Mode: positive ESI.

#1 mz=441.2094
very strong (over 60%): 441.2100 [C20H34NaO9+ precursor]
strong (25 to 60%): 423.3252
medium (5 to 25%): 381.1886 [C18H30NaO7+ (loss of C2H4O2)]; 195.1746 [C13H23O+]; 267.1210 [C12H20NaO5+]; 95.0855 [C7H11+]; 109.1013 [C8H13+]; 141.0547 [C7H9O3+]; 151.0387 [C8H7O3+]; 405.3148; 197.1174 [C11H17O3+]; 107.0854 [C8H11+]; 85.0286 [C4H5O2+]; 121.1011 [C9H13+]; 173.1328 [C13H17+]; 69.0703 [C5H9+]; 119.0854 [C9H11+]; 133.1010 [C10H13+]
ID: Ion C20H34NaO9+, likely [M+Na]+ of C20H34O9; structure open. A better scan would help confirm this. Confidence 0.72. Eluted at 5.0 min.

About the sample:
Sample origin: Homo sapiens
MS platform: Q Exactive
Study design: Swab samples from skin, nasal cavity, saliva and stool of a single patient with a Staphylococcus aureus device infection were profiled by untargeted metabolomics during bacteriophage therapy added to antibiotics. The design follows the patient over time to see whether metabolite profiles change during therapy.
Sample metadata: treatment: bacteriophage therapy with antibiotics; extract: methanol-water (4:1); method: C18 reverse phase, positive ESI, Q Exactive; clinical group: Staphylococcus aureus device infection; time: day 8; material: saliva swab
Dataset: Bacteriophage
Tags: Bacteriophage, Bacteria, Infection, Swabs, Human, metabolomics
